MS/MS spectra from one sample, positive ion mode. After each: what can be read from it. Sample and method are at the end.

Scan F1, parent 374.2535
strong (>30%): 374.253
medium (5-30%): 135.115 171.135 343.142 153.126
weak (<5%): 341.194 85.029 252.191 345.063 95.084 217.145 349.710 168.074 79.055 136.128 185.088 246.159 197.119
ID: Fragments with one fitting formula: 85.029 C4H5O2+, 79.055 C6H7+. Retention 3.4 min.

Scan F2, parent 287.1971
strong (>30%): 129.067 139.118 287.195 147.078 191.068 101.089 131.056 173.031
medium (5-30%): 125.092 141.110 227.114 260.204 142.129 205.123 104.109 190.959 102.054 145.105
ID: Ion formula C14H27N2O4+; adduct and structure open. A better scan would help confirm this. Retention 3.8 min.

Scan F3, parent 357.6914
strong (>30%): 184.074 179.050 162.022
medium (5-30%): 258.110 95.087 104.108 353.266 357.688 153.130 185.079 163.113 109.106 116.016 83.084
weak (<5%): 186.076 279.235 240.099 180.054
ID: Fragments with one fitting formula: 104.108 C5H14NO+, 95.087 C7H11+, 83.084 C6H11+. Retention 3.8 min.

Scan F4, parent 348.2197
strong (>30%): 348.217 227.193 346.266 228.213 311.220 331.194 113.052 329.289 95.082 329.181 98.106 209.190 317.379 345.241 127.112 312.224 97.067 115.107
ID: Ion formula probably C20H30NO4+. A better scan would help confirm this. Much of the strong signal is not assigned to this ion. Retention 3.8 min.

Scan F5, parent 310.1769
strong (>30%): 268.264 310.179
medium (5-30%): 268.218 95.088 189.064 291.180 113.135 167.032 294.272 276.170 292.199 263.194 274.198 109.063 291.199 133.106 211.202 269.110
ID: Ion formula probably C18H25NNaO2+. This ion alone may not settle the call. Much of the strong signal is not assigned to this ion. Retention 5.2 min.

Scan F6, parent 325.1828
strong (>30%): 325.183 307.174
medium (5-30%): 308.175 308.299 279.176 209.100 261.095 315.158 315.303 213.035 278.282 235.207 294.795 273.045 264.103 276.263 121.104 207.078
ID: Neutral losses: H2O to 307.174, CH2O2 to 279.176. Retention 5.3 min.

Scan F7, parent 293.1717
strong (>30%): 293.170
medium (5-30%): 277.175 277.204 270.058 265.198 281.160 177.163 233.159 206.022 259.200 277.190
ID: Ion formula probably C15H26NaO4+. This ion alone may not settle the call. Retention 6.1 min.

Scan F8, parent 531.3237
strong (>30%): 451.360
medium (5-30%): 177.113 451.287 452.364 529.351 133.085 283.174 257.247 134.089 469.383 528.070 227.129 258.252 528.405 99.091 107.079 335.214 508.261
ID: Fragments with one fitting formula: 99.091 C5H11N2+. Retention 6.3 min.

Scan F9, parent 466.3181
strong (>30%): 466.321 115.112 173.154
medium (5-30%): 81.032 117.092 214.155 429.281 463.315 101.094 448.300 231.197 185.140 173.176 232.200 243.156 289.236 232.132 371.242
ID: Fragments with one fitting formula: 173.176 C8H21N4+. Retention 7.7 min.

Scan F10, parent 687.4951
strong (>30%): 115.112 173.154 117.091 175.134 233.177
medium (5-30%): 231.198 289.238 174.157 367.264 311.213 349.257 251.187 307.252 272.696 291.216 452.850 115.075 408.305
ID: Formula candidates: C38H72O8P+ (88% of fragment height). Retention 9.3 min.

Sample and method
Organism or sample type: Homo sapiens
Instrument: maXis
Clinical group: healthy
Method: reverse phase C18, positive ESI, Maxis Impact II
Material: skin swab, armpit
Time: Week 9
Title: Lululemon clothes study
